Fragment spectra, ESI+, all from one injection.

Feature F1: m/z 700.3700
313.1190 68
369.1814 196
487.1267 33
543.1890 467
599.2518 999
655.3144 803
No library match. Candidate ion formulas, none certain: C42H49F3N3O3+ (100% of fragment height). The first would be C42H48F3N3O3 as [M+H]+. Precursor loses C2H7N to 655.3144. Retention 918 s.

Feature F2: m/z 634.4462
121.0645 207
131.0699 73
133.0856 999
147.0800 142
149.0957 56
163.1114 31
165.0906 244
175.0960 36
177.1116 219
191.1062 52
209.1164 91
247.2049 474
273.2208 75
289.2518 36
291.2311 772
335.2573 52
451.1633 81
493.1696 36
[M+NH4]+ of C33H60O10; best candidate, uncertain: Nonoxynol-9, CCCCCCCCCc1ccc(OCCOCCOCCOCCOCCOCCOCCOCCOCCO)cc1. Class: Phenol ethers. Estimated probability 0.66. Retention 925 s.
Candidates for C33H60O10 [M+NH4]+, with the chance of each: Nonoxynol-9, CCCCCCCCCc1ccc(OCCOCCOCCOCCOCCOCCOCCOCCOCCO)cc1 66% | CCC(C)CC(C)(CC)c1ccc(OCCOCCOCCOCCOCCOCCOCCOCCOCCO)cc1 6% | CCC(C)CCC(CC)c1ccc(OCCOCCOCCOCCOCCOCCOCCOCCOCCO)cc1 5% | CCCCCCC(C)(C)c1ccc(OCCOCCOCCOCCOCCOCCOCCOCCOCCO)cc1 4% | something else 19%

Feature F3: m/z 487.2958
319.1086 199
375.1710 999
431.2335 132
[M+H]+ of C29H43O4P; best candidate, uncertain: CC(C)(C)c1cc2c(c(C(C)(C)C)c1)OP(=O)(O)Oc1c(cc(C(C)(C)C)cc1C(C)(C)C)C2. Class: Organic phosphoric acids and derivatives. Estimated probability 0.54. Retention 927 s.
Candidates for C29H43O4P [M+H]+, with the chance of each: CC(C)(C)c1cc2c(c(C(C)(C)C)c1)OP(=O)(O)Oc1c(cc(C(C)(C)C)cc1C(C)(C)C)C2 54% | CC(C)(C)c1ccc2c(C(C)(C)C)c1Cc1c(C(C)(C)C)ccc(c1C(C)(C)C)OP(=O)(O)O2 4% | COP1(=O)Oc2c(cc(C(C)(C)C)cc2C(C)(C)C)-c2cc(C(C)(C)C)cc(C(C)(C)C)c2O1 4% | CC(C)(C)c1cc2c(c(C(C)(C)C)c1)Cc1c(cc(C(C)(C)C)cc1C(C)(C)C)OP(=O)(O)O2 4% | something else 34%

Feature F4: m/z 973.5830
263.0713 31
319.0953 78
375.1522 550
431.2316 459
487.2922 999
Tentative composition C58H87O8P2+. A better scan would help confirm this. Estimated probability 0.82. Retention 929 s.

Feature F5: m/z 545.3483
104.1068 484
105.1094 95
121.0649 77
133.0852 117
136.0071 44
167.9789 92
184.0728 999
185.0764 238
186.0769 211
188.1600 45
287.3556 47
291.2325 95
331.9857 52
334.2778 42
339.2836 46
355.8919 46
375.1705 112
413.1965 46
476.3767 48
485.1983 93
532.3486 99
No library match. No confident formula. Low-mass fragments fit 121.0649 C8H9O+, 104.1068 C5H14NO+. Retention 929 s.

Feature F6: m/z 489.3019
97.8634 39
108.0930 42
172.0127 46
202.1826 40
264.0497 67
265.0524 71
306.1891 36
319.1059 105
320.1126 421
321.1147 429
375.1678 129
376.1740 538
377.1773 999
Tentative composition C29H44O4P+. What was isolated is the M+2 isotope of that ion. Retention 931 s.

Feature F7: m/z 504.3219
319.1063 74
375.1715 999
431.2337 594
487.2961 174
Tentative composition C29H47NO4P+. Estimated probability 0.59. Retention 933 s.
Candidates for C29H43O4P [M+NH4]+, with the chance of each: CC(C)(C)c1cc2c(c(C(C)(C)C)c1)OP(=O)(O)Oc1c(cc(C(C)(C)C)cc1C(C)(C)C)C2 47% | something else 53%

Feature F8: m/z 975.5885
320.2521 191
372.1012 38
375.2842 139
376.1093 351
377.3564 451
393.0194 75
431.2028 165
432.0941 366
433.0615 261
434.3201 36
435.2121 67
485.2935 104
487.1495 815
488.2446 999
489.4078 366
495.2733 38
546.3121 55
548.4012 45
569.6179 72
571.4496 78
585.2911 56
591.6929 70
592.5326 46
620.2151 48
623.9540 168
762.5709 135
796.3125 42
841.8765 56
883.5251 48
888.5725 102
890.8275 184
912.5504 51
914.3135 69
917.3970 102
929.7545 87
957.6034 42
Tentative composition C58H87O8P2+. What was isolated is the M+2 isotope of that ion. Retention 940 s.

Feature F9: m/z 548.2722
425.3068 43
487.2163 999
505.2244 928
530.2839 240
The ion is C27H44NNaO7P+. A better scan would help confirm this. Much of the strong signal is not assigned to this ion. Retention 945 s.

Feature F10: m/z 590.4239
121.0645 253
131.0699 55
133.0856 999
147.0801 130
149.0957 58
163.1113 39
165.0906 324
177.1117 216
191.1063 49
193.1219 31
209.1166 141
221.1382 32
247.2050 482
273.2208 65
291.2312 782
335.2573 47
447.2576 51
Assigned ions: 291.2312 C19H31O2+, 247.2050 C17H27O+, 165.0906 C10H13O2+. Tentatively CCCCCCCCCc1ccc(OCCOCCOCCOCCOCCOCCOCCOCCO)cc1 or a related isomer (C31H56O9, [M+NH4]+). Estimated probability 0.52. Retention 946 s.
Candidates for C31H56O9 [M+NH4]+, with the chance of each: CCCCCCCCCc1ccc(OCCOCCOCCOCCOCCOCCOCCOCCO)cc1 32% | CCCCCCC(C)(C)c1ccc(OCCOCCOCCOCCOCCOCCOCCOCCO)cc1 6% | CCC(C)CCC(CC)c1ccc(OCCOCCOCCOCCOCCOCCOCCOCCO)cc1 4% | CCCCC(CCCC)c1ccc(OCCOCCOCCOCCOCCOCCOCCOCCO)cc1 4% | CCCCCC(C)(CC)c1ccc(OCCOCCOCCOCCOCCOCCOCCOCCO)cc1 3% | something else 51%

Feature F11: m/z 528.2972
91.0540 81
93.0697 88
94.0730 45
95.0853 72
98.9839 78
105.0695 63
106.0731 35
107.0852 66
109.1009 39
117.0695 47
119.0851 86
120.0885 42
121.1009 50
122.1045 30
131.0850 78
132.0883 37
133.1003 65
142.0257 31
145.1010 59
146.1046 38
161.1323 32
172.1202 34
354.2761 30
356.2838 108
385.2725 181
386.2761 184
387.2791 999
Tentative composition C27H45NO7P+. What was isolated is the M+2 isotope of that ion. Estimated probability 0.69. Retention 948 s.

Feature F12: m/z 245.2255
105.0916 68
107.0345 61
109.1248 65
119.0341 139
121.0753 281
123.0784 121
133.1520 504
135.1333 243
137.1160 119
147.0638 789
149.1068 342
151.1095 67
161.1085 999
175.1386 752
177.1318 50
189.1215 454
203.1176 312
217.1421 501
The ion is C18H29+. A better scan would help confirm this. Much of the strong signal is not assigned to this ion. Retention 950 s.

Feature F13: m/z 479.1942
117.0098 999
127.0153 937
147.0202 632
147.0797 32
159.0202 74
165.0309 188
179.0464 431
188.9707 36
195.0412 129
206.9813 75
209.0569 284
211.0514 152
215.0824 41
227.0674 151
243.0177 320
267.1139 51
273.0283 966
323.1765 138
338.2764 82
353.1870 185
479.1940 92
Ion C21H37O8P2+, likely [M+H]+ of C21H36O8P2; structure open. Estimated probability 0.81. Retention 951 s.
Candidates for C21H36O8P2 [M+H]+, with the chance of each: COP(=O)(OC)OCC1(CO)COP(Oc2ccc(C(C)(C)C)cc2C(C)(C)C)OC1 (in silico) 13% | something else 87%

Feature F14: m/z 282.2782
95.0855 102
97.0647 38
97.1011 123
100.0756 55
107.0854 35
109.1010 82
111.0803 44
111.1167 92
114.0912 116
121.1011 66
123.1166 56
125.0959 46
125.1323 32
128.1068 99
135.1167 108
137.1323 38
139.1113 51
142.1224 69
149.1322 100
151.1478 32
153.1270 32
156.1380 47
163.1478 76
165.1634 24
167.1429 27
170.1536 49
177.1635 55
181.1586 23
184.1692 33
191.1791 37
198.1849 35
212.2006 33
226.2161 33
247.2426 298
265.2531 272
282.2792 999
A weak lead: FA 18:1 amide, C18H35NO, [M+H]+. Estimated probability 0.55. Retention 964 s.

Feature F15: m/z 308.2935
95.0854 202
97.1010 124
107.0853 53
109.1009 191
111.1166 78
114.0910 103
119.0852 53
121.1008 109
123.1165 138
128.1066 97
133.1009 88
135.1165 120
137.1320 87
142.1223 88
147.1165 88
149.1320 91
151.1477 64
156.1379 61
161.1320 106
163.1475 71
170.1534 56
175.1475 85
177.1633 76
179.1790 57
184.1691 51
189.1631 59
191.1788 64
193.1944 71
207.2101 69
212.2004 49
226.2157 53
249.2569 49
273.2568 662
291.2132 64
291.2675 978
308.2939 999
Probably FA 20:2 amide, C20H37NO, as [M+H]+. Estimated probability 0.88. Retention 969 s.

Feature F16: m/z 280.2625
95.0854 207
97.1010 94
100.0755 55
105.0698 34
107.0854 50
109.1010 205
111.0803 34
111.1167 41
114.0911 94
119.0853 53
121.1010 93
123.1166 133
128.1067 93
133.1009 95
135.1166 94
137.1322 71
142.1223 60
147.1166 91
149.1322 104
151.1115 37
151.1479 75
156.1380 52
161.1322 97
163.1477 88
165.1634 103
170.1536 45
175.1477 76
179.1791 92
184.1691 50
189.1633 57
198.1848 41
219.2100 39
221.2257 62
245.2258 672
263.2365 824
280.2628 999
Probably FA 18:2 amide, C18H33NO, as [M+H]+. Estimated probability 0.72. Retention 971 s.

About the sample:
Species: Mus musculus
Mass spectrometer: LTQ Orbitrap Velos
Run details: extract: MPLEx chloroform/methanol, lipid phase; method: LC-MS/MS lipidomics, positive mode, C18 150 mm; strain: C57BL/6J; material: brain cortex; time: 4 days; treatment: wild-type West Nile virus
Title: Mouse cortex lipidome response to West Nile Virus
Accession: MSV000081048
